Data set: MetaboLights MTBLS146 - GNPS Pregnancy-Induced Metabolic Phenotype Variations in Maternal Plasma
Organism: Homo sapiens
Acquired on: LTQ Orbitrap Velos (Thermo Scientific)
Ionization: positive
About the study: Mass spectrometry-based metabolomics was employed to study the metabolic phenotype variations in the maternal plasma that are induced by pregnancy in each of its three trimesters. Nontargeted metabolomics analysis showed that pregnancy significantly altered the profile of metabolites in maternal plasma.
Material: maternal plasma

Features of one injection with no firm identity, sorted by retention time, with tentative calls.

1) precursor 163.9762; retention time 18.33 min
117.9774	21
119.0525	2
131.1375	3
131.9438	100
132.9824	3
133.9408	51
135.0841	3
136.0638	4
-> Reads as inorganic or metal-containing ion. A better scan would help confirm this.

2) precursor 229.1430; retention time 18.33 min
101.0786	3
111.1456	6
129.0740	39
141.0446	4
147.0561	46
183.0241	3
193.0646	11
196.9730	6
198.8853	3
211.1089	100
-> Tentative composition C12H21O4+. A better scan would help confirm this. Much of the strong signal is not assigned to this ion.

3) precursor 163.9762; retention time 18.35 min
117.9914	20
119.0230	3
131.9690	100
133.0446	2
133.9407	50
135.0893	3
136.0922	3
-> Reads as inorganic or metal-containing ion. A better scan would help confirm this.

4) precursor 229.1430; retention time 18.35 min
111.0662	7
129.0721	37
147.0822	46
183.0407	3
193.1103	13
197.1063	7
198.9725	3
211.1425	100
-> Tentative composition C12H21O4+. A better scan would help confirm this. Much of the strong signal is not assigned to this ion.

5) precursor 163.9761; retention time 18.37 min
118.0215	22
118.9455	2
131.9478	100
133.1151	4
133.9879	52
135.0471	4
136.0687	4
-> Reads as inorganic or metal-containing ion. A better scan would help confirm this.

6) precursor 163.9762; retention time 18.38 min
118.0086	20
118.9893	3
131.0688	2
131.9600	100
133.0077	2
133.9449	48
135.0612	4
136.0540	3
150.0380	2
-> Reads as inorganic or metal-containing ion. A better scan would help confirm this.

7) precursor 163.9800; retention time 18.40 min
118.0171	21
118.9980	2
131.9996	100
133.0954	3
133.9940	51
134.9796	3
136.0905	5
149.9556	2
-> Reads as inorganic or metal-containing ion. A better scan would help confirm this.

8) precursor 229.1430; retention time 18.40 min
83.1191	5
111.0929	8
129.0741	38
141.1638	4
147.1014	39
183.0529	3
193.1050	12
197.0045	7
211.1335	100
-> Tentative composition C12H21O4+. A better scan would help confirm this.

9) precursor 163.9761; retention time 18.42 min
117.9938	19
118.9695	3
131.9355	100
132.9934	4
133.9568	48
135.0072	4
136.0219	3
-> Reads as inorganic or metal-containing ion. A better scan would help confirm this.

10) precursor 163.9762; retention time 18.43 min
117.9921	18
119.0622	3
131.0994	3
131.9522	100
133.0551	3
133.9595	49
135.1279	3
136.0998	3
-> Reads as inorganic or metal-containing ion. A better scan would help confirm this.

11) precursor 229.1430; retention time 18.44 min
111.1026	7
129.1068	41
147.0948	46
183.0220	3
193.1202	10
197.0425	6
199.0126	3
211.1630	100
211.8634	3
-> Tentative composition C12H21O4+. A better scan would help confirm this. Much of the strong signal is not assigned to this ion.

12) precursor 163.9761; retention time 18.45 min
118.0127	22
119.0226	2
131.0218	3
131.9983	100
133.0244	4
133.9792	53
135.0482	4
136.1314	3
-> Reads as inorganic or metal-containing ion. A better scan would help confirm this.

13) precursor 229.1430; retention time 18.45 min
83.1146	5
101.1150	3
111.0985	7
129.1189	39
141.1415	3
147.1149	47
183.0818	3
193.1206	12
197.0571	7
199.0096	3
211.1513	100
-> Composition C12H21O4+; not identified further. A better scan would help confirm this. Much of the strong signal is not assigned to this ion.

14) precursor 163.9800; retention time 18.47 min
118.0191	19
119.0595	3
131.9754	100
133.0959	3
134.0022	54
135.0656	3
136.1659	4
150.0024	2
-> Reads as inorganic or metal-containing ion. A better scan would help confirm this.

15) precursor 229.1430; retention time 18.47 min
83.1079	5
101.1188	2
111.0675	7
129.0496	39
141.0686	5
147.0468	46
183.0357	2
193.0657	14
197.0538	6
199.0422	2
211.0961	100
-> Tentative composition C12H21O4+. A better scan would help confirm this. Much of the strong signal is not assigned to this ion.

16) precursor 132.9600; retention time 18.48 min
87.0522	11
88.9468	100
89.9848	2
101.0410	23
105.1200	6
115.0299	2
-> Reads as inorganic or metal-containing ion. A better scan would help confirm this.

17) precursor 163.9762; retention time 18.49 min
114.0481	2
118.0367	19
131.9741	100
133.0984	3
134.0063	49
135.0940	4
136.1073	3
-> Reads as inorganic or metal-containing ion. A better scan would help confirm this.

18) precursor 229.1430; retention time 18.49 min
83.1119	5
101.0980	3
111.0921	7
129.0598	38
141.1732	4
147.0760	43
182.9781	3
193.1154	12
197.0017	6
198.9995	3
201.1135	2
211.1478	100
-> Tentative composition C12H21O4+. A better scan would help confirm this. Much of the strong signal is not assigned to this ion.

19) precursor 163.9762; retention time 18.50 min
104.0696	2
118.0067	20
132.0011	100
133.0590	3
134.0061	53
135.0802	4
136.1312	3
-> Reads as inorganic or metal-containing ion. A better scan would help confirm this.
